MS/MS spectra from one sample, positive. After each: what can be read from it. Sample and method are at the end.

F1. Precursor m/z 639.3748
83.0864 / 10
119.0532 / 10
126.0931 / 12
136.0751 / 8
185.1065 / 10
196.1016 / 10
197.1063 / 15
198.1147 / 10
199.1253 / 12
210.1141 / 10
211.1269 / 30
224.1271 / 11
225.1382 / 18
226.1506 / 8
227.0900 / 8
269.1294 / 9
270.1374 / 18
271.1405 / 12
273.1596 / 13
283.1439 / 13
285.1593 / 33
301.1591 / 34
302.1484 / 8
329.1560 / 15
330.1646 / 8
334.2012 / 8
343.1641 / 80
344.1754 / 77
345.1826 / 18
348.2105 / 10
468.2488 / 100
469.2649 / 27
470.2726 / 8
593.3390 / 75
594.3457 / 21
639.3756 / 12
C35H51N4O7+; most likely C35H50N4O7 as [M+H]+. No structure assigned. Class: Tetrapyrroles and derivatives. This scan alone may not settle the call. Retention 2.9 min.
Annotated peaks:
  639.3756 precursor
  469.2649 C22H37N4O7+ (loss of C13H14)
  468.2488 C26H34N3O5+ (loss of C9H17NO2)
  348.2105 C15H30N3O6+
  344.1754 C22H22N3O+
  343.1641 C19H23N2O4+
  334.2012 C19H28NO4+
  330.1646 C14H24N3O6+
  329.1560 C14H23N3O6+•
  302.1484 C16H20N3O3+
  301.1591 C22H21O+
  285.1593 C17H21N2O2+
  283.1439 C17H19N2O2+
  273.1596 C16H21N2O2+
  271.1405 C11H19N4O4+
  270.1374 C16H18N2O2+•
  269.1294 C16H17N2O2+
  225.1382 C15H17N2+
  224.1271 C12H18NO3+
  197.1063 C13H13N2+
  185.1065 C12H13N2+
  136.0751 C8H10NO+
  83.0864 C6H11+

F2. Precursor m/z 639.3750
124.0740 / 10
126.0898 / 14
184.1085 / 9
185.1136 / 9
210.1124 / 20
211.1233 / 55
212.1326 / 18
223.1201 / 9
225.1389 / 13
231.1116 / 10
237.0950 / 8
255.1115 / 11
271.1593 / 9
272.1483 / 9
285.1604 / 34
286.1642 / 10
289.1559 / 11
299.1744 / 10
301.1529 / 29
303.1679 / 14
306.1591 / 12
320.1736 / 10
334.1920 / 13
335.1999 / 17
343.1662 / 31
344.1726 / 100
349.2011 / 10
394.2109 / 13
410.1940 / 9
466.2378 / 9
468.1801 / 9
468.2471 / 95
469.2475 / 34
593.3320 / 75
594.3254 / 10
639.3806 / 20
C35H51N4O7+; most likely C35H50N4O7 as [M+H]+. No structure assigned. Class: Tetrapyrroles and derivatives. This scan alone may not settle the call. Retention 2.9 min.
Annotated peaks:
  639.3806 precursor
  594.3254 C34H46N2O7+•
  593.3320 C33H45N4O6+ (loss of C2H6O)
  468.2471 C26H34N3O5+ (loss of C9H17NO2)
  394.2109 C23H28N3O3+
  344.1726 C19H24N2O4+•
  343.1662 C19H23N2O4+
  335.1999 C23H27O2+
  334.1920 C21H24N3O+
  320.1736 C20H22N3O+
  306.1591 C19H20N3O+
  301.1529 C17H21N2O3+
  299.1744 C18H23N2O2+
  289.1559 C16H21N2O3+
  285.1604 C17H21N2O2+
  272.1483 C13H22NO5+
  271.1593 C8H23N4O6+
  255.1115 C15H15N2O2+
  231.1116 C13H15N2O2+
  225.1389 C15H17N2+
  211.1233 C14H15N2+
  210.1124 C11H16NO3+
  184.1085 C8H14N3O2+

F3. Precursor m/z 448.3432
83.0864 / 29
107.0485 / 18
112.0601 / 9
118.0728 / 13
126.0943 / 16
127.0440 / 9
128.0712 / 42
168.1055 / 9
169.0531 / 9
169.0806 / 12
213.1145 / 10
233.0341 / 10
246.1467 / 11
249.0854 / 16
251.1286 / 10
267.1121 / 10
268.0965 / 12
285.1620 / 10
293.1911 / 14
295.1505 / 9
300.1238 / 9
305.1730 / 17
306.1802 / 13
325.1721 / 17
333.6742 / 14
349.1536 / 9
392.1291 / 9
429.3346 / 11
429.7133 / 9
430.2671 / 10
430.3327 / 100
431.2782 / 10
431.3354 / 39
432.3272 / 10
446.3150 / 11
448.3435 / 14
The ion is C27H46NO4+. Retention 2.9 min.

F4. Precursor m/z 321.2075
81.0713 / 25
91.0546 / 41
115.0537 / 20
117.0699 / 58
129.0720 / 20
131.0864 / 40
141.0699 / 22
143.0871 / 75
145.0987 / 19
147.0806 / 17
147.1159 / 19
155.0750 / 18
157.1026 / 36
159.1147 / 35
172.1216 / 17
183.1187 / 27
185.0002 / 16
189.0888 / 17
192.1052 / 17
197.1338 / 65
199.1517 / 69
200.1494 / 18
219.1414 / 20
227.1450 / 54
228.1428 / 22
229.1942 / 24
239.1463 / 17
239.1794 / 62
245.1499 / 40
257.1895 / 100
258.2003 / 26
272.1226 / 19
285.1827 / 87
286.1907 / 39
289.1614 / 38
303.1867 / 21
C19H29O4+; most likely C19H28O4 as [M+H]+. No structure assigned. Some main peaks are unassigned, so the spectrum may be mixed. Retention 2.9 min.

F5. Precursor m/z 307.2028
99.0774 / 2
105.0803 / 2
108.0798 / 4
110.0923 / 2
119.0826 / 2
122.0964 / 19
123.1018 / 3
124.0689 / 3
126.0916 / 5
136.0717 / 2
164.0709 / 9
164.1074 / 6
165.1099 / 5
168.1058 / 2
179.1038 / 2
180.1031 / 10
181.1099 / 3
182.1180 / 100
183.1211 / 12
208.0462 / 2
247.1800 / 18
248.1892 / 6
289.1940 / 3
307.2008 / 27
C17H27N2O3+; most likely C17H26N2O3 as [M+H]+. No structure assigned. This scan alone may not settle the call. Retention 3.0 min.
Annotated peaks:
  307.2008 precursor
  247.1800 C15H23N2O+ (loss of C2H4O2)
  182.1180 C10H16NO2+ (loss of C7H11NO)
  164.1074 C10H14NO+ (loss of C7H13NO2)
  164.0709 C9H10NO2+ (loss of C8H17NO)
  126.0916 C7H12NO+ (loss of C10H15NO2)
  122.0964 C8H12N+ (loss of C9H15NO3)

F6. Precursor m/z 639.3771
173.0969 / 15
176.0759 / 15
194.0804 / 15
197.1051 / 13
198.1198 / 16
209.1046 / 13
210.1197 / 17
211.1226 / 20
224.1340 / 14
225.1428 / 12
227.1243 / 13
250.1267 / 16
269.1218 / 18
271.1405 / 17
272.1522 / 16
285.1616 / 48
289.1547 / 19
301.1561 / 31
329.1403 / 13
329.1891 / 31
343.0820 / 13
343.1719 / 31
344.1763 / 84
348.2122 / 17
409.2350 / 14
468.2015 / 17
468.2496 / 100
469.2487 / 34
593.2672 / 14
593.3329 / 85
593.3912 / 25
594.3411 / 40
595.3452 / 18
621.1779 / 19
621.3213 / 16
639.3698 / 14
C35H51N4O7+; most likely C35H50N4O7 as [M+H]+. No structure assigned. Class: Tetrapyrroles and derivatives. This scan alone may not settle the call. Retention 3.0 min.
Annotated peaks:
  639.3698 precursor
  593.3329 C33H45N4O6+ (loss of C2H6O)
  469.2487 C27H35NO6+•
  468.2496 C26H34N3O5+ (loss of C9H17NO2)
  468.2015 C26H30NO7+ (loss of C9H21N3)
  348.2122 C15H30N3O6+
  344.1763 C22H22N3O+
  343.1719 C15H25N3O6+•
  329.1891 C24H25O+
  301.1561 C17H21N2O3+
  289.1547 C16H21N2O3+
  285.1616 C22H21+
  272.1522 C16H20N2O2+•
  271.1405 C11H19N4O4+
  227.1243 C7H19N2O6+
  225.1428 C8H21N2O5+
  211.1226 C14H15N2+
  209.1046 C11H15NO3+•
  197.1051 C10H15NO3+•
  194.0804 C10H12NO3+
  173.0969 C12H13O+

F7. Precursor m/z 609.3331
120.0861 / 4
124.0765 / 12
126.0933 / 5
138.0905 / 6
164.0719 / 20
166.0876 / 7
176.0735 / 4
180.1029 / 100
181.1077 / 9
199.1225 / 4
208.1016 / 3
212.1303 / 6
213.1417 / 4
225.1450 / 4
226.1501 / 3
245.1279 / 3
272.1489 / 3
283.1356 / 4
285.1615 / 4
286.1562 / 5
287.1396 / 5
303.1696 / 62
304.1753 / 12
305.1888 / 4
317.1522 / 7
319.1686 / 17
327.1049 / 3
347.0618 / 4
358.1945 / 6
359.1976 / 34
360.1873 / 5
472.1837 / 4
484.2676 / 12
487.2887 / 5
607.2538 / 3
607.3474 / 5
Ion formula probably C38H45N2O5+. Retention 3.0 min.
Annotated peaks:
  319.1686 C22H23O2+
  317.1522 C22H21O2+
  303.1696 C17H23N2O3+
  287.1396 C16H19N2O3+
  285.1615 C22H21+
  225.1450 C8H21N2O5+
  199.1225 C13H15N2+
  180.1029 C10H14NO2+
  138.0905 C8H12NO+
  124.0765 C7H10NO+
Candidates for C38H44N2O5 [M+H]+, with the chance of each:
  Cc1cccc(C)c1OCC(=O)NC(Cc1ccccc1)CC(O)C(Cc1ccccc1)NC(=O)COc1c(C)cccc1C 0.38
  something else 0.62

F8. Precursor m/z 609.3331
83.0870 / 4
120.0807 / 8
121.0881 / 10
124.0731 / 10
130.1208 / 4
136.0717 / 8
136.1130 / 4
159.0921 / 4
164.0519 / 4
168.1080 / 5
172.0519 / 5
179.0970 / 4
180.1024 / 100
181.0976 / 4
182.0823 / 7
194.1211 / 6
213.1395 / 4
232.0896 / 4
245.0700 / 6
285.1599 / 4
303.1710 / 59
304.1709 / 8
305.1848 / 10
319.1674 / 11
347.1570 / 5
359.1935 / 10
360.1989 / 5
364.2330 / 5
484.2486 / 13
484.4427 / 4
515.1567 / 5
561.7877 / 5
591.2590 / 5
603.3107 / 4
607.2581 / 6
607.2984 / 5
Likely Cc1cccc(C)c1OCC(=O)NC(Cc1ccccc1)CC(O)C(Cc1ccccc1)NC(=O)COc1c(C)cccc1C (C38H44N2O5, [M+H]+). Retention 3.0 min.
Annotated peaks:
  484.2486 C31H34NO4+ (loss of C7H11NO)
  319.1674 C22H23O2+
  305.1848 C17H25N2O3+
  304.1709 C21H22NO+
  303.1710 C17H23N2O3+
  285.1599 C17H21N2O2+
  245.0700 C16H9N2O+
  213.1395 C14H17N2+
  181.0976 C9H13N2O2+
  180.1024 C10H14NO2+ from *NC(=O)COc1c(C)cccc1C
  136.1130 C9H14N+
  120.0807 C8H10N+
Candidates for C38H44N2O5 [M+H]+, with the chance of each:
  Cc1cccc(C)c1OCC(=O)NC(Cc1ccccc1)CC(O)C(Cc1ccccc1)NC(=O)COc1c(C)cccc1C 0.71
  something else 0.29

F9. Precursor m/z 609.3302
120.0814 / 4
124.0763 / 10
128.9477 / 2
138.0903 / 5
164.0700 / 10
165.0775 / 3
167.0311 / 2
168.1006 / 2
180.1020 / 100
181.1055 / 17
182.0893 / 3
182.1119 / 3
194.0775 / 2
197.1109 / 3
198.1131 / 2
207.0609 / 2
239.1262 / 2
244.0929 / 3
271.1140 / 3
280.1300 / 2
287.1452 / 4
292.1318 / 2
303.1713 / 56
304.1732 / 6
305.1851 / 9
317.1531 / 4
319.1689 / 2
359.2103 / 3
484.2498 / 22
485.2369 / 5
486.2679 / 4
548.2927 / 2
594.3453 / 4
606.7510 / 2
C33H45N4O7+; most likely C33H44N4O7 as [M+H]+. No structure assigned. Class: Tetrapyrroles and derivatives. Retention 3.0 min.
Annotated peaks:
  485.2369 C25H33N4O6+ (loss of C8H12O)
  484.2498 C31H34NO4+ (loss of C2H11N3O3)
  305.1851 C17H25N2O3+
  303.1713 C17H23N2O3+
  180.1020 C10H14NO2+
  164.0700 C9H10NO2+
  138.0903 C8H12NO+
  124.0763 C7H10NO+
  120.0814 C8H10N+
Candidates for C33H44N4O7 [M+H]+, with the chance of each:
  CCC1=C(C)C(Cc2[nH]c(Cc3[nH]c(CC4NC(=O)C(C)=C4CCO)c(C)c3CCC(=O)O)c(CCC(=O)O)c2C)NC1=O 0.30
  CC=C1C(=O)NC(Cc2[nH]c(Cc3[nH]c(=CC4NC(=O)C(C)C4CC)c(=CO)c3CCC(=O)O)c(CCC(=O)O)c2C)C1C 0.04
  CCC1C(=O)NC(Cc2[nH]c(Cc3[nH]c(C=C4NC(=O)C(C)C4CC)c(C)c3CCC(=O)O)c(CCC(=O)O)c2C)C1=CO 0.04
  something else 0.62

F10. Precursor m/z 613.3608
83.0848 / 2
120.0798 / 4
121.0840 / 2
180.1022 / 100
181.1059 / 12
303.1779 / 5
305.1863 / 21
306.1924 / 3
Ion formula probably C33H49N4O7+. Retention 3.0 min.
Annotated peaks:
  305.1863 C17H25N2O3+
  180.1022 C10H14NO2+

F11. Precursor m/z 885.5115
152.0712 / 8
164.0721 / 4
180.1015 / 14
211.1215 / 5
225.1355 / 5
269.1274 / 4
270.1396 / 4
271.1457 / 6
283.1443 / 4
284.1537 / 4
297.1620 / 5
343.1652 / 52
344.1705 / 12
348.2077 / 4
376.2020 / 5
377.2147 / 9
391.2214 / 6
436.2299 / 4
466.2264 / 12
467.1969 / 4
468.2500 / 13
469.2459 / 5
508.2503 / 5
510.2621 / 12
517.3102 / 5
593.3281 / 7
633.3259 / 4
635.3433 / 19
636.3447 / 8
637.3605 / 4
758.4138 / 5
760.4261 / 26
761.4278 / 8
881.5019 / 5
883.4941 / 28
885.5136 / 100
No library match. Formula: undetermined. By mass alone: 152.0712 C8H10NO2+. Retention 3.1 min.

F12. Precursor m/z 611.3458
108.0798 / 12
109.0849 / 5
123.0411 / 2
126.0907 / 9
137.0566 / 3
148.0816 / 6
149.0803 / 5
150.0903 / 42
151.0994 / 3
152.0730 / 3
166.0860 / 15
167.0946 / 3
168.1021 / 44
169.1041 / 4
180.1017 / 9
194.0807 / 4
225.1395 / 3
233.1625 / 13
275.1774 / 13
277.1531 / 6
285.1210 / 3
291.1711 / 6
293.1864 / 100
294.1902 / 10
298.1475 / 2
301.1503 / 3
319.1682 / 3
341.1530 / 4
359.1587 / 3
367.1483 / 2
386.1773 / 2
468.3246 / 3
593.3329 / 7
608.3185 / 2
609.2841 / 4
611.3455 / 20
C33H47N4O7+; most likely C33H46N4O7 as [M+H]+. No structure assigned. Class: Tetrapyrroles and derivatives. Retention 3.2 min.
Annotated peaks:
  611.3455 precursor
  593.3329 C33H45N4O6+ (loss of H2O)
  293.1864 C16H25N2O3+
  291.1711 C16H23N2O3+
  277.1531 C15H21N2O3+
  275.1774 C21H23+
  180.1017 C10H14NO2+
  168.1021 C9H14NO2+
  166.0860 C9H12NO2+
  150.0903 C9H12NO+
  149.0803 C6H13O4+
  126.0907 C7H12NO+
  108.0798 C7H10N+

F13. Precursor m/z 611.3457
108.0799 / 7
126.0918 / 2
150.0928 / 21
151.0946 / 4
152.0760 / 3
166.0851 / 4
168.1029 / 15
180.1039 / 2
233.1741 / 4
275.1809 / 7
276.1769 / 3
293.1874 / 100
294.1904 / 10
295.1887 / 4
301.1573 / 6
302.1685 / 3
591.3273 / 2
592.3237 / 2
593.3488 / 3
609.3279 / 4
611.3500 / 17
C33H47N4O7+; most likely C33H46N4O7 as [M+H]+. No structure assigned. Class: Tetrapyrroles and derivatives. This scan alone may not settle the call. Retention 3.2 min.
Annotated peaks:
  611.3500 precursor
  301.1573 C22H21O+
  293.1874 C16H25N2O3+
  275.1809 C21H23+
  108.0799 C7H10N+

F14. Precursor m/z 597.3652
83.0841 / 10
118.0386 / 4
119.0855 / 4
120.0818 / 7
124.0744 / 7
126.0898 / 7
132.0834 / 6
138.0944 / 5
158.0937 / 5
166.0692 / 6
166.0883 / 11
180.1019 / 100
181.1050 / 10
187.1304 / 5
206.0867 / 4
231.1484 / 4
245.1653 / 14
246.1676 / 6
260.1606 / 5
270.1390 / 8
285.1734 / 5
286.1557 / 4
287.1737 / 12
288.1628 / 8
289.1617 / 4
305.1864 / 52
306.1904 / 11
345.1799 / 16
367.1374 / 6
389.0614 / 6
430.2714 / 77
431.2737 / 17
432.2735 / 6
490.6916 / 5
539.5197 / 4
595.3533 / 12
Tentatively Stercobilinogen, CCC1C(=O)NC(Cc2[nH]c(Cc3[nH]c(CC4NC(=O)C(C)C4CC)c(C)c3CCC(=O)O)c(CCC(=O)O)c2C)C1C (C33H48N4O6, [M+H]+). Retention 3.2 min.
Annotated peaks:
  367.1374 C19H19N4O4+
  345.1799 C19H25N2O4+
  305.1864 C17H25N2O3+
  287.1737 C17H23N2O2+
  260.1606 C11H22N3O4+
  245.1653 C15H21N2O+
  231.1484 C14H19N2O+
  180.1019 C10H14NO2+
Candidates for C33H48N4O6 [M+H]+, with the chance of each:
  Stercobilinogen, CCC1C(=O)NC(Cc2[nH]c(Cc3[nH]c(CC4NC(=O)C(C)C4CC)c(C)c3CCC(=O)O)c(CCC(=O)O)c2C)C1C 0.67
  something else 0.33

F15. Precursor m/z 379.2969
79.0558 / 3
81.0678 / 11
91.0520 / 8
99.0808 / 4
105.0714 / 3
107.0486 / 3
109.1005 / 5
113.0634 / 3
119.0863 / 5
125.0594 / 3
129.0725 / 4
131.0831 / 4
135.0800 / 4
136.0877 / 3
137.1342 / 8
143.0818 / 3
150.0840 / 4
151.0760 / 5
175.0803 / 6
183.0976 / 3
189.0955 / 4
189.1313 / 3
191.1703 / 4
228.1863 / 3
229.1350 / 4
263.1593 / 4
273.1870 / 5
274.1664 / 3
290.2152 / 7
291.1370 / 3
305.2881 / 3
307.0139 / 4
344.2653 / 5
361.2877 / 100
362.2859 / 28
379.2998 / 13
Ion formula probably C22H39N2O3+. This scan alone may not settle the call. Retention 3.2 min.
